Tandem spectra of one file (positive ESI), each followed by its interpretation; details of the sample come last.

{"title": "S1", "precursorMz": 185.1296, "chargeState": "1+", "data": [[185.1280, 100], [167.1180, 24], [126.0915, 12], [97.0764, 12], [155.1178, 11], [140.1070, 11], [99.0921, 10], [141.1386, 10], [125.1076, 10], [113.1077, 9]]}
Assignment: Tentative composition C9H17N2O2+. RT 29 s.
Annotated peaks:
  185.1280 C9H17N2O2+ precursor
  167.1180 C9H15N2O+
  155.1178 C8H15N2O+
  141.1386 C8H17N2+
  140.1070 C8H14NO+
  126.0915 C7H12NO+
  125.1076 C7H13N2+
  113.1077 C6H13N2+
  99.0921 C5H11N2+
  97.0764 C5H9N2+

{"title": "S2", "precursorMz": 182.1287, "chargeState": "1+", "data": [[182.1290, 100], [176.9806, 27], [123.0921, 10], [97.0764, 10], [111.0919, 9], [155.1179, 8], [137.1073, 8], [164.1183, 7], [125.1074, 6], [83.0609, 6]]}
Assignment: Ion C9H16N3O+, likely [M+H]+ of C9H15N3O; structure open. RT 30 s.
Annotated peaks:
  182.1290 C9H16N3O+ precursor
  164.1183 C9H14N3+
  155.1179 C8H15N2O+
  137.1073 C8H13N2+
  125.1074 C7H13N2+
  123.0921 C7H11N2+
  111.0919 C6H11N2+
  97.0764 C5H9N2+
  83.0609 C4H7N2+

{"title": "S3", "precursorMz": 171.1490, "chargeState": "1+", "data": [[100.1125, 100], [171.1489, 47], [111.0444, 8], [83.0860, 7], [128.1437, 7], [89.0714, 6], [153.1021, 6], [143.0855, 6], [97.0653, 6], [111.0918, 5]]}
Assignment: Ion C9H19N2O+, likely [M+H]+ of C9H18N2O; structure open. RT 30 s.
Annotated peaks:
  171.1489 C9H19N2O+ precursor
  128.1437 C8H18N+
  111.0918 C6H11N2+
  100.1125 C6H14N+
  97.0653 C6H9O+
  89.0714 C3H9N2O+
  83.0860 C6H11+

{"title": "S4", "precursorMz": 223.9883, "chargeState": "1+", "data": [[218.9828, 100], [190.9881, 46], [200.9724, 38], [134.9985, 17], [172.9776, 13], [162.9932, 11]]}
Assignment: Reads as metal adduct ion. RT 32 s.

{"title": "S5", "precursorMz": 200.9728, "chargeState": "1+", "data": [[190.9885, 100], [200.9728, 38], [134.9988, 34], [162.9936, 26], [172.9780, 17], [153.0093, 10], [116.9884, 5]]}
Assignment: Likely calcium adduct ion: CaC8H3NO3+. RT 32 s.

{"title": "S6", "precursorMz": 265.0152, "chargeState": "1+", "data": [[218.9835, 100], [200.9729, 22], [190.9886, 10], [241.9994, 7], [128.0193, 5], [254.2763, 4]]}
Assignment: Reads as metal adduct ion. RT 33 s.

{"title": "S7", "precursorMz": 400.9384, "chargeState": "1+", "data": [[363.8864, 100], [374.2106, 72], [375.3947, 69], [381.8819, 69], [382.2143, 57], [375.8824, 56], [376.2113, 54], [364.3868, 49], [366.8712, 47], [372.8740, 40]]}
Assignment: Reads as inorganic or metal-containing ion. A better scan would help confirm this. RT 33 s.

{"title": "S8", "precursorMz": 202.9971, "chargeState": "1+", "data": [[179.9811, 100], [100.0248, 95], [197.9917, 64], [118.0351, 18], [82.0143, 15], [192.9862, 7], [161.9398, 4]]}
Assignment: Likely magnesium adduct ion: MgC4H7N2O4S+. RT 34 s.

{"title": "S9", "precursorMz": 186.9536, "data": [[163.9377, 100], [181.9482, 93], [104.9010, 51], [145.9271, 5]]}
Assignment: Reads as inorganic or metal-containing ion. RT 38 s.

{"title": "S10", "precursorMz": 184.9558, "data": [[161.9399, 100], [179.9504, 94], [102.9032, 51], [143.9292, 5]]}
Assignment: Reads as inorganic or metal-containing ion. RT 38 s.

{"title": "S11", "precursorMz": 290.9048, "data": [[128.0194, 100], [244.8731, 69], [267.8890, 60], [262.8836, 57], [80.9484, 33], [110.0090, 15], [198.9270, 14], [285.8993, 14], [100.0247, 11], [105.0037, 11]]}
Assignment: Reads as inorganic or metal-containing ion. RT 39 s.

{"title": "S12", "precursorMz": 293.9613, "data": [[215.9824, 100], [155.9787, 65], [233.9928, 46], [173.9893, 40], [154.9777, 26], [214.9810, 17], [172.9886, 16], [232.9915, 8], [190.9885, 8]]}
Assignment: Reads as inorganic or metal-containing ion. A better scan would help confirm this. RT 41 s.

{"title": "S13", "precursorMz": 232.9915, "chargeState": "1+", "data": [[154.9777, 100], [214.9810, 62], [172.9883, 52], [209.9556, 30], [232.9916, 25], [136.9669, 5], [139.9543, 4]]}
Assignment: Reads as inorganic or metal-containing ion. RT 42 s.

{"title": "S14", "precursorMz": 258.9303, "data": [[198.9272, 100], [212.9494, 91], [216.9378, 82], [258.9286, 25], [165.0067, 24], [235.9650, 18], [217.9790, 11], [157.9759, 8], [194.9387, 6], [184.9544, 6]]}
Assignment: Reads as inorganic or metal-containing ion. RT 42 s.

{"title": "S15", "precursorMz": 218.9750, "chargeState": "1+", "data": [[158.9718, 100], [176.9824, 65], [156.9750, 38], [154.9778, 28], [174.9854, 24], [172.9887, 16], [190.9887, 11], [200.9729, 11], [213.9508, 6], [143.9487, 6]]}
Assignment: Reads as inorganic or metal-containing ion. RT 43 s.

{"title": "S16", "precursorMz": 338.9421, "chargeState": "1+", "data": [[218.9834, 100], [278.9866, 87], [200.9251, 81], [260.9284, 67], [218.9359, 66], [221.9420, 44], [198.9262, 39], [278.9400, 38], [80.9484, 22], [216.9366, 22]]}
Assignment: Reads as inorganic or metal-containing ion. RT 43 s.

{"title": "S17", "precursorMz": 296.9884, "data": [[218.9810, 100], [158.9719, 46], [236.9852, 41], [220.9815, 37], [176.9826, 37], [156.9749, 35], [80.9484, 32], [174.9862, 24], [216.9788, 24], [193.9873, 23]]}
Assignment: Reads as inorganic or metal-containing ion. RT 44 s.

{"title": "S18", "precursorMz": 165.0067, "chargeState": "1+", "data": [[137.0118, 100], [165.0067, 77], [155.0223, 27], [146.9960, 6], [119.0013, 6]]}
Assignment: Likely calcium adduct ion: CaC3H9O5+. RT 47 s.

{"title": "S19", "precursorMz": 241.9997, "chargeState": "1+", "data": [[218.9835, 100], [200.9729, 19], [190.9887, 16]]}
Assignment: Reads as inorganic or metal-containing ion. RT 50 s.

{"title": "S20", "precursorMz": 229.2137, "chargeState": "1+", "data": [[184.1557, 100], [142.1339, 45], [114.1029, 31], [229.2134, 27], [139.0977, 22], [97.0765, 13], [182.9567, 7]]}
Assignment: Losses from the precursor: C2H7N to 184.1557. Fragments with one fitting formula: 142.1339 C7H16N3+, 114.1029 C5H12N3+. RT 50 s.

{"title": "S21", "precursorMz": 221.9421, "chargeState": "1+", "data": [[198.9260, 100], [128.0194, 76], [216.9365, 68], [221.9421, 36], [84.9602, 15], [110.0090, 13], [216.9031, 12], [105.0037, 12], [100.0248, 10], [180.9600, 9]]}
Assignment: Reads as metal adduct ion. RT 51 s.

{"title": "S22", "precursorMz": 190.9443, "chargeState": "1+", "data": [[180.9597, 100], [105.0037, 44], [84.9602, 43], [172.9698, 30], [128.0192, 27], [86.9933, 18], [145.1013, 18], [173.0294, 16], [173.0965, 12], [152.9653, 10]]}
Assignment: No confident match or formula. RT 52 s.

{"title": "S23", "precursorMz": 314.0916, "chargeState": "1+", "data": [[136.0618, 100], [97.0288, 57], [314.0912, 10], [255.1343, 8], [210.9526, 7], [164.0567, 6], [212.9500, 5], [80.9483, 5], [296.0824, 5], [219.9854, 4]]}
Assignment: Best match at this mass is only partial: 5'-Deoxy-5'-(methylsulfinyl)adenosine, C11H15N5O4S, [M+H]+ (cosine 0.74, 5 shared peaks). Formula candidates: C11H16N5O4S+ (score 0.75, explains 47%). If right, neutral C11H15N5O4S, [M+H]+. Under C11H16N5O4S+: fragment formulas: 296.0824 C11H14N5O3S+, 164.0567 C6H6N5O+, 136.0618 C5H6N5+, 97.0288 C5H5O2+. RT 52 s.

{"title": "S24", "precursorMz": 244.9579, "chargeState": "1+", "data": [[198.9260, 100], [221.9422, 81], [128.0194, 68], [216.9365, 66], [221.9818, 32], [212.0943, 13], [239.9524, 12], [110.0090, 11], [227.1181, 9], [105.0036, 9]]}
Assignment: Reads as inorganic or metal-containing ion. RT 53 s.

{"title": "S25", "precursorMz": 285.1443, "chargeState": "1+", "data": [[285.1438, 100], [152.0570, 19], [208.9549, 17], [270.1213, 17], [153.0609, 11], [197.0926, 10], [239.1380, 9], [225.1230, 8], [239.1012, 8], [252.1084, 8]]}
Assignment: The ion is C13H21N2O5+. A better scan would help confirm this. RT 55 s.

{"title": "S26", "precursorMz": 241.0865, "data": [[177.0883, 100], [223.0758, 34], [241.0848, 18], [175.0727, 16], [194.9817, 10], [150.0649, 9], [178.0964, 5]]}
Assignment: Losses from the precursor: H2O to 223.0758. RT 56 s.

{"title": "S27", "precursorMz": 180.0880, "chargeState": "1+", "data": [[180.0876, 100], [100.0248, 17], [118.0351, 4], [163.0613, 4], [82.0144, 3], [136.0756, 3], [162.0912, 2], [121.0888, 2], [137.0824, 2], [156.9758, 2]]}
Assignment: Ion C7H10N5O+, likely [M+H]+ of C7H9N5O; structure open. A better scan would help confirm this. RT 57 s.
Annotated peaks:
  180.0876 C7H10N5O+ precursor
  163.0613 C7H7N4O+
  137.0824 C6H9N4+

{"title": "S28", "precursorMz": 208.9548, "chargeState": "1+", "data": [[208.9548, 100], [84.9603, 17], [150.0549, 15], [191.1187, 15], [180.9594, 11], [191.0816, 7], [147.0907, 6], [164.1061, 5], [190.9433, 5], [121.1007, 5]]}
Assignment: Losses from the precursor: CO to 180.9594. RT 57 s.

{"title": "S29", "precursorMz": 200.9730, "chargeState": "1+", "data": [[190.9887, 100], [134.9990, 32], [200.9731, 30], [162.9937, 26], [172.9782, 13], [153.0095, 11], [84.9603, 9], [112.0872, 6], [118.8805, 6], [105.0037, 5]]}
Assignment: Likely calcium adduct ion: CaC8H3NO3+. A better scan would help confirm this. RT 58 s.

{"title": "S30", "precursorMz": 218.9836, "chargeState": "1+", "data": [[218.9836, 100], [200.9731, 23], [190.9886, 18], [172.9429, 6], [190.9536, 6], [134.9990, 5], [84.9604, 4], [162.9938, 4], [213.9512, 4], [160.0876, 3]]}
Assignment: Reads as inorganic or metal-containing ion. RT 58 s.

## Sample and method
Source given for the study: environmental samples
Acquired on: Q Exactive
Study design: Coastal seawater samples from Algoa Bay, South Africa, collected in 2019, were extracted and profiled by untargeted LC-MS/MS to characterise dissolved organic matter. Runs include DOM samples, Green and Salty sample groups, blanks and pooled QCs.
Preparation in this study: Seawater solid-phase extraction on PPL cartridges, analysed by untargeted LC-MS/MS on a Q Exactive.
Extract: PPL solid-phase extraction
Material: coastal sea water DOM
Title: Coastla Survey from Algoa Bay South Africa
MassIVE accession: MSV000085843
